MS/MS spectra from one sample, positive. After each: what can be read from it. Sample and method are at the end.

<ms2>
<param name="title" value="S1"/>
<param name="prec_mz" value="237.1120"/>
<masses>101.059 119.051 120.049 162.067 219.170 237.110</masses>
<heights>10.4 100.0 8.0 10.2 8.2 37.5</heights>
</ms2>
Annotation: Ion formula probably C13H17O4+. Much of the strong signal is not assigned to this ion. Eluted at 330 s.

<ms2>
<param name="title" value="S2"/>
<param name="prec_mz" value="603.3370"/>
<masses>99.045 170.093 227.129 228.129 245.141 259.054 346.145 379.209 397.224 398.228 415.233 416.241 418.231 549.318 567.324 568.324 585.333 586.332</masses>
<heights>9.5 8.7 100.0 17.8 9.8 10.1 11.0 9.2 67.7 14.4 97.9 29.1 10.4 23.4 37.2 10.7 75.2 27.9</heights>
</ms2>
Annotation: Ion formula probably C30H51O12+. Eluted at 319 s.

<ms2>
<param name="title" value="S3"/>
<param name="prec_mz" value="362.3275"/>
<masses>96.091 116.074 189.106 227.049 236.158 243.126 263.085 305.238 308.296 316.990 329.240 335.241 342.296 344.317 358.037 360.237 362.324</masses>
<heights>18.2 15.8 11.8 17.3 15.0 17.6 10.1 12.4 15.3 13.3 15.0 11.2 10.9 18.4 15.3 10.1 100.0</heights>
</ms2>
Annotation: Neutral losses: H2O to 344.317, 3 H2O to 308.296. Ion formula probably C20H44NO4+. A better scan would help confirm this. Much of the strong signal is not assigned to this ion. Eluted at 323 s.

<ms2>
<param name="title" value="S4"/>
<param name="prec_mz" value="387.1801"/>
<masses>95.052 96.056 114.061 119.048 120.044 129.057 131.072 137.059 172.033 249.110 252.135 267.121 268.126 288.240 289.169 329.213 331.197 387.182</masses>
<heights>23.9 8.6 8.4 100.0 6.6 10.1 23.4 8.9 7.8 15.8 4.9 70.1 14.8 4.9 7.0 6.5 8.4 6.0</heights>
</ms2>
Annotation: Ion formula probably C22H27O6+. A better scan would help confirm this. Estimated probability 0.71. Eluted at 318 s.
Possible structures for C22H26O6 [M+H]+ (probability): Cc1ccc(C2OCC(C(O)C(O)C3COC(c4ccc(C)cc4)O3)O2)cc1: 7%; O=C(Cc1ccccc1)c1ccc2c(c1)OCCOCCOCCOCCO2: 3%; not listed: 90%

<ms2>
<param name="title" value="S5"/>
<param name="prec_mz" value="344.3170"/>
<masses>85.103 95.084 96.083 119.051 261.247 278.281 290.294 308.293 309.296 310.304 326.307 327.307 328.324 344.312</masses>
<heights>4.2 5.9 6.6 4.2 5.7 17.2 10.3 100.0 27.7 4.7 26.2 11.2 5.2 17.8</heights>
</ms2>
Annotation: Neutral losses: H2O to 326.307. Ion formula C20H42NO3+; adduct and structure open. A better scan would help confirm this. Estimated probability 0.97. Eluted at 325 s.

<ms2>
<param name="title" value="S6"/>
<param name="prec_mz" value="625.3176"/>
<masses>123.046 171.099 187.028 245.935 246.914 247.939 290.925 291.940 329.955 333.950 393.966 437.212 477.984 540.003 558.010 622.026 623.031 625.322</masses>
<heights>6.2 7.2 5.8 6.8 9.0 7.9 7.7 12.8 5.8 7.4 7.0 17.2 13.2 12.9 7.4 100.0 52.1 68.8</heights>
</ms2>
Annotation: Ion formula probably C30H50NaO12+. A better scan would help confirm this. Much of the strong signal is not assigned to this ion. Eluted at 318 s.

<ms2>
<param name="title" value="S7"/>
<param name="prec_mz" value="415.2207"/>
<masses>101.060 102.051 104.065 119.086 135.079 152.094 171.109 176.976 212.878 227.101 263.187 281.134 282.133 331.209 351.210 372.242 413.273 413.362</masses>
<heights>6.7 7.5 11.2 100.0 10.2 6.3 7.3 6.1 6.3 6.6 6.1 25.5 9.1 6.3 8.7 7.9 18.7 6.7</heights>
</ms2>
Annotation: Fragments with one fitting formula: 119.086 C9H11+, 101.060 C5H9O2+. Eluted at 317 s.

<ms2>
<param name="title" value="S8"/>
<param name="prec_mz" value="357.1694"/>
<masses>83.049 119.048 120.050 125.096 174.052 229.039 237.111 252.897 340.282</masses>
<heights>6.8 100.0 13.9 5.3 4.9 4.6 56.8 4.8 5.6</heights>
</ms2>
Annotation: Likely formula C21H24O5 ([M+H]+, ion C21H25O5+). Estimated probability 0.79. Eluted at 330 s.

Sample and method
Organism: Homo sapiens
Mass spectrometer: maXis
Preparation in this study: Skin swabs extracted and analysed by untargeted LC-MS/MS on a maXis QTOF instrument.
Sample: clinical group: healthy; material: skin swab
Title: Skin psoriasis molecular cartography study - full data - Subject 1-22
